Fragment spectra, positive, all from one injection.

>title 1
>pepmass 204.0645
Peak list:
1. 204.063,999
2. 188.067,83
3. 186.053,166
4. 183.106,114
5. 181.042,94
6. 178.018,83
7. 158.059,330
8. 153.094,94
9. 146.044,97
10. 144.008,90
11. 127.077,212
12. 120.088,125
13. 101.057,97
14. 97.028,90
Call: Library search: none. No confident formula. Mass differences fit H2O to 186.053, CH2O2 to 158.059. Elutes at 1.5 min.

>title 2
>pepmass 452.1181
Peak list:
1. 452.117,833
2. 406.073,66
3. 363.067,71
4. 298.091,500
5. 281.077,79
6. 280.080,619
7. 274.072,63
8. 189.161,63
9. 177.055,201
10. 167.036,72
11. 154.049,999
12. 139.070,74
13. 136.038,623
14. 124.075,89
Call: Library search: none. No confident formula. Elutes at 1.5 min.

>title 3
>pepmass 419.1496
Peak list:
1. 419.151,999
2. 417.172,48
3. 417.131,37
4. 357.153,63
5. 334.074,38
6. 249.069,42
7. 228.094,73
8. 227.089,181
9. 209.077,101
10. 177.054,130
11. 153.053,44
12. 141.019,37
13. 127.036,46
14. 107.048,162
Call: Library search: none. No confident formula. Elutes at 1.5 min.

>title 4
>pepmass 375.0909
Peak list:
1. 375.091,129 <C15H19O11+ (precursor)>
2. 373.181,47
3. 373.106,144
4. 331.135,36
5. 329.115,35
6. 289.133,34
7. 196.056,36
8. 177.050,30
9. 145.050,57 <C6H9O4+>
10. 128.042,53
11. 127.037,999 <C6H7O3+>
12. 99.045,36
13. 85.026,40
Call: Likely formula C15H18O11 ([M+H]+, ion C15H19O11+). Elutes at 1.6 min.
Possible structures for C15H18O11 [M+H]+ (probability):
  Cc1occc(=O)c1OC1OC(COC(=O)CC(=O)O)C(O)C(O)C1O (in silico) 15%
  other 85%

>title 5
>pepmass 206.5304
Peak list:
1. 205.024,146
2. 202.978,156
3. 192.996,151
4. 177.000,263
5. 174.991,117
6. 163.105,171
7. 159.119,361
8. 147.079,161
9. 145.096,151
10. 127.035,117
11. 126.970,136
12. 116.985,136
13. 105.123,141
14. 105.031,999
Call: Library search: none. No confident formula. Elutes at 1.6 min.

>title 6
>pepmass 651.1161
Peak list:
1. 491.085,54
2. 338.054,137
3. 337.052,999
4. 334.047,40
5. 265.151,65
6. 177.052,109 <C8H10NaO3+>
Call: Tentative composition C26H28NaO18+. This scan alone may not settle the call. Elutes at 1.6 min.

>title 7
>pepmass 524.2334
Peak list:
1. 453.178,166 <C22H29O10+ (loss of H9NO3)>
2. 273.075,404 <C15H13O5+>
3. 249.060,290 <C9H13O8+>
4. 231.047,204
5. 223.131,999 <C13H19O3+>
6. 206.127,155
7. 205.123,855 <C13H17O2+>
8. 187.109,174
9. 161.130,152
10. 159.116,220 <C12H15+>
11. 145.050,475 <C6H9O4+>
12. 137.059,217 <C8H9O2+>
13. 135.115,160
14. 127.037,497
Call: Tentative composition C22H38NO13+. Elutes at 1.7 min.

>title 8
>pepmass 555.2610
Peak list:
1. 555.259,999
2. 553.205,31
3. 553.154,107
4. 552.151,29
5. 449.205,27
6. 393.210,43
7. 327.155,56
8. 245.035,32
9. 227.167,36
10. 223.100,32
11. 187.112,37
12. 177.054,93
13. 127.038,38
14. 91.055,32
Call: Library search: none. No confident formula. Mass differences fit C6H10O5 to 393.210. Small ions: 91.055 C7H7+. Commonly read as 91.055 (benzyl or tropylium), though other structures fit. Elutes at 1.8 min.

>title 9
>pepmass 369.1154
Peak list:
1. 351.110,313
2. 333.089,326
3. 327.151,251
4. 245.104,313
5. 231.049,961
6. 229.084,792
7. 207.062,472 <C9H12NaO4+>
8. 189.039,347 <C7H9O6+>
9. 175.074,418
10. 145.048,258
11. 127.037,999 <C4H8NaO3+>
12. 122.067,228
13. 121.062,894 <C6H10NaO+>
14. 81.031,262 <C3H6NaO+>
Call: Tentative composition C15H22NaO9+. Elutes at 1.8 min.

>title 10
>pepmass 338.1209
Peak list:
1. 336.039,31
2. 332.093,31
3. 295.062,38
4. 271.092,55
5. 262.081,32
6. 177.073,122
7. 176.068,999
8. 134.060,49 <C8H8NO+>
9. 127.039,44 <C6H7O3+>
Call: Tentative composition C16H20NO7+. This scan alone may not settle the call. Elutes at 1.9 min.

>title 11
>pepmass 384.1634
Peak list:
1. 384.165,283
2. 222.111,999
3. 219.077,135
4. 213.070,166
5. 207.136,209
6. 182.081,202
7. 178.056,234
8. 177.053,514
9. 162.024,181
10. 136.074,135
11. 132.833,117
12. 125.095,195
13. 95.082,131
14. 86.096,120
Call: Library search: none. No confident formula. Mass differences fit C6H10O5 to 222.111. Small ions: 86.096 C5H12N+. Elutes at 1.9 min.

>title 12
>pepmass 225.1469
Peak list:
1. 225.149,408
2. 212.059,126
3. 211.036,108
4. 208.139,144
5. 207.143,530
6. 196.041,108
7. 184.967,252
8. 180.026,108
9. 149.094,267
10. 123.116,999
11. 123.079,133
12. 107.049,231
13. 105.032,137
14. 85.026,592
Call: Tentative composition C13H21O3+. This scan alone may not settle the call. Some main peaks are unassigned, so the spectrum may be mixed. Elutes at 1.9 min.

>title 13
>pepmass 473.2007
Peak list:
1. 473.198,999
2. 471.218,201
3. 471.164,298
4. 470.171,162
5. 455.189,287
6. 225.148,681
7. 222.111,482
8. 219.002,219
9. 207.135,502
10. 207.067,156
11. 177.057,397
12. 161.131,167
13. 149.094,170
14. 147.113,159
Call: Tentative composition C22H33O11+. This scan alone may not settle the call. Some main peaks are unassigned, so the spectrum may be mixed. Elutes at 2.2 min.

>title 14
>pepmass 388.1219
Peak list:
1. 370.102,145
2. 308.104,157
3. 248.091,999 <C13H14NO4+>
4. 231.051,165 <C9H11O7+>
5. 225.152,176
6. 209.151,186
7. 207.135,153
8. 206.077,236
9. 189.038,270 <C7H9O6+>
10. 182.079,999
11. 164.071,157 <C9H10NO2+>
12. 152.069,389 <C8H10NO2+>
13. 145.048,341
14. 127.037,253
Call: Tentative composition C16H22NO10+. This scan alone may not settle the call. Elutes at 2.2 min.

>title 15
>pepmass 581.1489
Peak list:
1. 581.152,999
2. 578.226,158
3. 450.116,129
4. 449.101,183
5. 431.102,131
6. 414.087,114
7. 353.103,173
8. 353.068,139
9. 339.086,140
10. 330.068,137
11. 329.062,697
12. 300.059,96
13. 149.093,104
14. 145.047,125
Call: Ion formula C26H29O15+; adduct and structure open. Elutes at 2.2 min.

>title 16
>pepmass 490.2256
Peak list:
1. 487.212,415
2. 321.676,191
3. 289.053,217 <C11H13O9+>
4. 249.059,198 <C9H13O8+>
5. 225.150,329 <C13H21O3+>
6. 219.015,188 <C7H7O8+>
7. 207.139,999 <C13H19O2+>
8. 207.062,255
9. 190.131,204
10. 189.129,677 <C13H17O+>
11. 177.055,511 <C10H9O3+>
12. 152.104,290
13. 123.117,182 <C9H15+>
14. 85.027,188 <C4H5O2+>
Call: Tentative composition C22H36NO11+. This scan alone may not settle the call. Elutes at 2.3 min.

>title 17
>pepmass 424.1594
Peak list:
1. 424.156,322 <C20H26NO9+ (precursor)>
2. 422.177,33
3. 225.148,50 <C13H21O3+>
4. 200.089,33
5. 187.035,58
6. 163.059,157
7. 162.054,999 <C9H8NO2+>
8. 147.080,53 <C10H11O+>
9. 139.109,33
Call: Tentative composition C20H26NO9+. Elutes at 2.4 min.

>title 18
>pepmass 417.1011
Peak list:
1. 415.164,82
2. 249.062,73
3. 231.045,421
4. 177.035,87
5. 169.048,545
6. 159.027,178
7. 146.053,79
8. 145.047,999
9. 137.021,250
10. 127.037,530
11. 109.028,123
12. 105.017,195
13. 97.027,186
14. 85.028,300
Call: Tentative composition C17H21O12+. This scan alone may not settle the call. Some main peaks are unassigned, so the spectrum may be mixed. Elutes at 2.5 min.

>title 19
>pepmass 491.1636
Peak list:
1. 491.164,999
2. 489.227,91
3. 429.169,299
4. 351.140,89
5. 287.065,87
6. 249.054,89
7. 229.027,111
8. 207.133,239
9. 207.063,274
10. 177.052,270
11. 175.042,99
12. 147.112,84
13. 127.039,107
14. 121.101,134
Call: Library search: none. No confident formula. Small ions: 121.101 C9H13+. Elutes at 2.5 min.

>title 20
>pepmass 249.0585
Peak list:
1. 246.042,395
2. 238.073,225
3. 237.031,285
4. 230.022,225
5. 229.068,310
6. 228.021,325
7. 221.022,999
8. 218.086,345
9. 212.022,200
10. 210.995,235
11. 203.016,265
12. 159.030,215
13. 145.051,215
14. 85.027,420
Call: Tentative composition C9H13O8+. This scan alone may not settle the call. Some main peaks are unassigned, so the spectrum may be mixed. Elutes at 2.6 min.

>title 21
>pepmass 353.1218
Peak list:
1. 335.115,247 <C17H19O7+ (loss of H2O)>
2. 317.098,142
3. 311.078,125 <C14H15O8+ (loss of C3H6)>
4. 247.132,128 <C15H19O3+>
5. 247.061,110 <C13H11O5+>
6. 236.022,113
7. 231.048,578 <C9H11O7+>
8. 231.021,218
9. 189.037,212
10. 128.043,180
11. 127.038,999 <C6H7O3+>
12. 105.069,250 <C8H9+>
13. 99.043,168 <C5H7O2+>
14. 85.029,139 <C4H5O2+>
Call: Tentative composition C17H21O8+. This scan alone may not settle the call. Elutes at 2.7 min.

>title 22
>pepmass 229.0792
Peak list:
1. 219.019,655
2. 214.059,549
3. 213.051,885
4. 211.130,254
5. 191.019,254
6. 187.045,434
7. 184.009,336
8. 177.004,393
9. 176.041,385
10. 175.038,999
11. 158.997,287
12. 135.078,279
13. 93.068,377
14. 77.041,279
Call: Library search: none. No confident formula. Elutes at 2.7 min.

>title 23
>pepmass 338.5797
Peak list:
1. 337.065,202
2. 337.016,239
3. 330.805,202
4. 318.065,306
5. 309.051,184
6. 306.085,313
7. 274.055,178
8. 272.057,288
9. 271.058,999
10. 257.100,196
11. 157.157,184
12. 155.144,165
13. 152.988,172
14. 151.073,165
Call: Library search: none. No confident formula. Elutes at 2.8 min.

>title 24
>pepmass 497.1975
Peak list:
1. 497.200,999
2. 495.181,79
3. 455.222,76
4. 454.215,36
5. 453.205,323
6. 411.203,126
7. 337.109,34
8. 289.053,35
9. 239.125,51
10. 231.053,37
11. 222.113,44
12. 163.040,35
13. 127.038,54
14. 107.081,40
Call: Tentative composition C22H34NaO11+. Another ion of the same compound would help confirm this. Elutes at 2.8 min.

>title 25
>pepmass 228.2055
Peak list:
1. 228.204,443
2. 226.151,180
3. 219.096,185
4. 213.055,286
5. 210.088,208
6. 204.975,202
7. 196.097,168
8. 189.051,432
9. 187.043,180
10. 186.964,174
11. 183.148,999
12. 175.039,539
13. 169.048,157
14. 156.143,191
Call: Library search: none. No confident formula. Mass differences fit C2H7N to 183.148. Elutes at 3.0 min.

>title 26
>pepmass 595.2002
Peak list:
1. 593.180,288
2. 592.651,155
3. 449.153,306
4. 447.132,182 <C22H23O10+>
5. 433.149,306 <C22H25O9+>
6. 431.169,139 <C23H27O8+>
7. 288.095,241
8. 287.091,999 <C16H15O5+>
9. 285.075,594 <C16H13O5+>
10. 283.161,167
11. 153.015,331
12. 149.053,152
13. 147.065,213 <C6H11O4+>
14. 85.025,152
Call: Tentative composition C28H35O14+. Elutes at 3.5 min.

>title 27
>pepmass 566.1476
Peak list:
1. 566.150,696 <C23H29NNaO14+ (precursor)>
2. 563.238,77
3. 546.900,43
4. 319.092,133 <C18H16NaO4+>
5. 318.096,999
6. 303.077,86
7. 301.071,132 <C16H13O6+>
8. 285.062,134 <C12H13O8+>
9. 257.069,98
10. 256.059,59
11. 233.118,57 <C14H17O3+>
12. 159.081,44 <C11H11O+>
13. 145.049,44 <C6H9O4+>
14. 127.035,125 <C4H8NaO3+>
Call: Tentative composition C23H29NNaO14+. Elutes at 3.7 min.

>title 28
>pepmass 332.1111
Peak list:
1. 332.109,999 <C17H18NO6+ (precursor)>
2. 317.089,518
3. 302.064,110 <C15H12NO6+ (loss of C2H6)>
4. 291.027,77
5. 286.861,66
6. 282.112,91
7. 263.924,127
8. 242.844,85
9. 201.028,69
10. 196.087,66
11. 194.038,74
12. 151.062,77
13. 149.056,215
14. 87.044,77 <C4H7O2+>
Call: Likely formula C17H17NO6 ([M+H]+, ion C17H18NO6+). This scan alone may not settle the call. Elutes at 4.3 min.

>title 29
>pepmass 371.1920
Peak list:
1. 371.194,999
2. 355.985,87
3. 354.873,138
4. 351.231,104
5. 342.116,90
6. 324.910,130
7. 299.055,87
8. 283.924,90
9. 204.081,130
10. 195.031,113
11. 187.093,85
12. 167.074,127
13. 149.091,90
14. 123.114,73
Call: Tentative composition C19H28N2NaO4+. Another ion of the same compound would help confirm this. Elutes at 4.8 min.

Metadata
Organism: Citrus sinensis
Acquired on: maXis 4G
Preparation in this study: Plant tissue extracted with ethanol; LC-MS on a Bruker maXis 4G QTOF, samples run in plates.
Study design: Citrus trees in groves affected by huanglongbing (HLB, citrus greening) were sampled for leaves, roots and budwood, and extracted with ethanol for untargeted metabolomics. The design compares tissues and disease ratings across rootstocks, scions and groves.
Material: Leaf
Genotype: rootstock: Cleopatra Mandarin
Strain: Temple
Hlb disease rating: 3.5
Study: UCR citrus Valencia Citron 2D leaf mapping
